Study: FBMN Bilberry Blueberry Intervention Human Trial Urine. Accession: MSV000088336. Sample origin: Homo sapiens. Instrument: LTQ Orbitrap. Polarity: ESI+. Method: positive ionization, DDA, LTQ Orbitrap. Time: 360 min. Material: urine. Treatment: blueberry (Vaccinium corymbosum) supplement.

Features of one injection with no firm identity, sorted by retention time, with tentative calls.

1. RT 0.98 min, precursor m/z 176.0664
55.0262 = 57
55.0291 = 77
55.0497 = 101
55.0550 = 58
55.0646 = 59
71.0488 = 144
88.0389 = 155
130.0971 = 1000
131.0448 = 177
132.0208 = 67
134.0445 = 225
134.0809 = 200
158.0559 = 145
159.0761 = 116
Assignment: Ion formula probably C5H10N3O4+. Some main peaks are unassigned, so the spectrum may be mixed.

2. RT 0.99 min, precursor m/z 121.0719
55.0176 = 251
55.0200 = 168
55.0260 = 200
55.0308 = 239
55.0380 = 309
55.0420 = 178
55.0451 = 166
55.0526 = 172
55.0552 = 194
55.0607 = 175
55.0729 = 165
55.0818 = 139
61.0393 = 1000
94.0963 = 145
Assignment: Ion formula probably C2H9N4O2+. Some main peaks are unassigned, so the spectrum may be mixed.

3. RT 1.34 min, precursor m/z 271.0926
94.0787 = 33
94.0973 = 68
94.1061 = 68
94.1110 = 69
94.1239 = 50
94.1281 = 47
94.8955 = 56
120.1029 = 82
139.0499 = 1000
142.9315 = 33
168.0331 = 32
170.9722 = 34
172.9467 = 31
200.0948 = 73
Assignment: Mass differences fit C5H8O4 to 139.0499.

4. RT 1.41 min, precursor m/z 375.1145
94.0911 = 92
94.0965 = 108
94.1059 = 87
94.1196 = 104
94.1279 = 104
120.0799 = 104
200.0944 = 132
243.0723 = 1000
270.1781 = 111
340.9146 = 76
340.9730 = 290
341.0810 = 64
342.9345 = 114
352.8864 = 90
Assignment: Mass differences fit C5H8O4 to 243.0723.

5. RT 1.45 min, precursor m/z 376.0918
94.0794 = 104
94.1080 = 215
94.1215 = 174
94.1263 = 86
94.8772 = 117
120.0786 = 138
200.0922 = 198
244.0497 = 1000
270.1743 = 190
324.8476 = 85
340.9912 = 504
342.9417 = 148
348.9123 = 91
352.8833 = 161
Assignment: Ion formula probably C12H18N5O7S+. Some main peaks are unassigned, so the spectrum may be mixed.

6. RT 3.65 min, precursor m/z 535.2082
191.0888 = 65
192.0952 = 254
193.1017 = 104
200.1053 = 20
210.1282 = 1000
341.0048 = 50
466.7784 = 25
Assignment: Not annotated.

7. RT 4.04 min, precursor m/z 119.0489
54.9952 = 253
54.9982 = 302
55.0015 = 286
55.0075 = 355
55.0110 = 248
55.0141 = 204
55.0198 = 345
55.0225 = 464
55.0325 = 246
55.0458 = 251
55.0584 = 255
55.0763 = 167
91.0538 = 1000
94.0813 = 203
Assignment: Ion formula probably C8H7O+. Some main peaks are unassigned, so the spectrum may be mixed.

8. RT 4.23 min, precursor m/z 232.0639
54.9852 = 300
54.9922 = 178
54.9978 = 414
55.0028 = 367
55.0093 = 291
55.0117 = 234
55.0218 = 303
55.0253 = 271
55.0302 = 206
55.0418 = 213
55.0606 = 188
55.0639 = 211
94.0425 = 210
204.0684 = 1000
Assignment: Mass differences fit CO to 204.0684.

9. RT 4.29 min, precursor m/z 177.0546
54.9857 = 126
54.9888 = 109
54.9975 = 153
55.0021 = 92
55.0048 = 102
55.0123 = 129
55.0177 = 122 = C3H3O+
55.0192 = 122
55.0417 = 75
55.0477 = 96
55.0598 = 117
55.0716 = 102
55.0835 = 81
145.0281 = 1000 = C9H5O2+ loss of CH4O
Assignment: Likely formula C10H8O3 ([M+H]+, ion C10H9O3+). Confidence 0.88.

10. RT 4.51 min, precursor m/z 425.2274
120.0720 = 31
169.1332 = 344 = C9H17N2O+
196.1889 = 31
196.2032 = 42
196.2381 = 41
200.1044 = 75
270.1618 = 48
340.9640 = 47
341.0074 = 182
342.9218 = 62
407.1495 = 47
407.2167 = 1000 = C21H31N2O6+ loss of H2O
409.2246 = 30
409.2518 = 29
Assignment: Ion formula probably C21H33N2O7+. Confidence 0.63.

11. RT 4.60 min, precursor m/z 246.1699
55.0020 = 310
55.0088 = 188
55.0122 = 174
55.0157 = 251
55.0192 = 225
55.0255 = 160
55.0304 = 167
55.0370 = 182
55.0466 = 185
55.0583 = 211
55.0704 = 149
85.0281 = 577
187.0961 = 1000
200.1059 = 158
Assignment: Ion formula C12H24NO4+; adduct and structure open. Some main peaks are unassigned, so the spectrum may be mixed.

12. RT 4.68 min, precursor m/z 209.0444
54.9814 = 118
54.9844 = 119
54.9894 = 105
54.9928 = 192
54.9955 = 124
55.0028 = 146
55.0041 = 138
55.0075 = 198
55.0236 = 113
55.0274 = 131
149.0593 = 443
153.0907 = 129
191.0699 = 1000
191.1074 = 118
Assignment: Unassigned.

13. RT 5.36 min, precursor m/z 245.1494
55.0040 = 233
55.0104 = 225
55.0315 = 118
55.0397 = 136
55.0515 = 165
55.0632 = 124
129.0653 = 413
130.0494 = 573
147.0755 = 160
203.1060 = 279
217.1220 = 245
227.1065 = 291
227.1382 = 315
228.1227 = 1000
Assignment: Likely formula C11H20N2O4 ([M+H]+, ion C11H21N2O4+).

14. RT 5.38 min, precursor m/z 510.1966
196.1851 = 143
196.2312 = 163
200.1056 = 187 = C13H14NO+
281.1169 = 1000 = C18H17O3+
299.1265 = 218 = C18H19O4+
317.1384 = 670 = C18H21O5+
340.9199 = 145
341.0237 = 310
341.0621 = 298
342.9530 = 185
466.7997 = 232
474.8867 = 114
475.1550 = 167
493.1724 = 135
Assignment: Likely formula C24H28O11 ([M+NH4]+, ion C24H32NO11+). Confidence 0.83.

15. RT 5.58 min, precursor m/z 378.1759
94.0244 = 37
120.0777 = 28
121.1008 = 160 = C9H13+
123.1167 = 48 = C9H15+
139.1115 = 94 = C9H15O+
149.0960 = 104 = C10H13O+
167.1063 = 1000 = C10H15O2+
196.2268 = 28
202.1434 = 64 = C10H20NO3+
270.1742 = 29
325.1268 = 41 = C16H21O7+ loss of 2 H2O + NH3
340.9990 = 66
342.9369 = 29
343.1378 = 72 = C16H23O8+ loss of H2O + NH3
Assignment: Likely formula C16H24O9 ([M+NH4]+, ion C16H28NO9+). Confidence 0.83.

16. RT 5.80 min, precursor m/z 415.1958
196.1119 = 46
196.1917 = 58
196.2302 = 46
200.1109 = 81
203.1429 = 167 = C14H19O+
221.1527 = 188 = C14H21O2+
239.0675 = 44
239.1639 = 1000 = C14H23O3+
270.2086 = 54
270.2215 = 55
341.0466 = 177
342.9559 = 52
352.9179 = 47
397.1855 = 420 = C20H29O8+ loss of H2O
Assignment: Likely formula C20H30O9 ([M+H]+, ion C20H31O9+). Confidence 0.82.

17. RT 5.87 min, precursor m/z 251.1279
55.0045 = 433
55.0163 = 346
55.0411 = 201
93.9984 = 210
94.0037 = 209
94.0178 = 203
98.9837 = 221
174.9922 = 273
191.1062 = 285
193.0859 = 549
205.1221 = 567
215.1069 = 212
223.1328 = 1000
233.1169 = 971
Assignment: Ion formula C14H19O4+; adduct and structure open.

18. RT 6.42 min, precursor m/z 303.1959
94.0160 = 48
94.0218 = 41
94.0352 = 57
94.0746 = 35
94.0889 = 35
196.1464 = 38
196.2285 = 51
200.1091 = 52
227.1426 = 68 = C16H19O+ loss of C3H8O2
239.1788 = 141 = C18H23+ loss of CH2O2 + H2O
257.1896 = 1000 = C18H25O+ loss of CH2O2
267.1735 = 49 = C19H23O+ loss of 2 H2O
270.1742 = 32
285.1846 = 971 = C19H25O2+ loss of H2O
Assignment: Ion formula probably C19H27O3+. A better scan would help confirm this. Confidence 0.90.

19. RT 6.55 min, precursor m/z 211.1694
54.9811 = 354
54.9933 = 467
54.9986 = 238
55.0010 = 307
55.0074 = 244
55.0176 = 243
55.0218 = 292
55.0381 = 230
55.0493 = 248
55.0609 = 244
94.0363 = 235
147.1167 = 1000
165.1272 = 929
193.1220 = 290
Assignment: Ion formula probably C13H23O2+. Some main peaks are unassigned, so the spectrum may be mixed.

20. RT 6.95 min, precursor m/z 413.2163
120.0771 = 126
196.1039 = 86
196.1445 = 108
196.1802 = 82
196.2094 = 126
196.2269 = 96
200.1131 = 130
219.1741 = 1000 = C15H23O+
237.1855 = 84
270.1755 = 149
341.0789 = 383
342.9511 = 143
352.8802 = 144
409.2549 = 133
Assignment: Ion formula probably C21H33O8+. Confidence 0.60.

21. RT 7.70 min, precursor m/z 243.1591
55.0028 = 41
55.0043 = 30
55.0073 = 60
55.0280 = 30
55.0385 = 31
55.0501 = 38
55.0619 = 36
55.0739 = 30
57.0695 = 161 = C4H9+
71.0852 = 318 = C5H11+
85.0281 = 1000 = C4H5O2+
113.1320 = 72 = C8H17+
141.1272 = 51 = C9H17O+
159.1376 = 35
Assignment: Ion formula probably C13H23O4+. Confidence 0.51.

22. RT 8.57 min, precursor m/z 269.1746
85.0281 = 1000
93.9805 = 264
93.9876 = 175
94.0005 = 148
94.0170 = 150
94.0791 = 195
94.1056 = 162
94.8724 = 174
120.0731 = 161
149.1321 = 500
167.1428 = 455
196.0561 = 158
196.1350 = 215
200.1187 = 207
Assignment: Ion formula probably C15H25O4+. Possibly formed in the source.

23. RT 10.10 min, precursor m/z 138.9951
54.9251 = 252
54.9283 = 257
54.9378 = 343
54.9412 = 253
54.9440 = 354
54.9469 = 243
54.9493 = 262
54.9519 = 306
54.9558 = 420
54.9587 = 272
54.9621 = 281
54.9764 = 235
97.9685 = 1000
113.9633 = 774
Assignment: Reads as inorganic or metal-containing ion. Confidence 0.65.

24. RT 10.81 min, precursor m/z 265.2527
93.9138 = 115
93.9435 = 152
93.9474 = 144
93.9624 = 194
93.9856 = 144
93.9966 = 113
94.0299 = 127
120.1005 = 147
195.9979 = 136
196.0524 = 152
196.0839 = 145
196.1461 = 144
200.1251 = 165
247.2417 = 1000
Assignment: Ion formula probably C18H33O+. Some main peaks are unassigned, so the spectrum may be mixed.
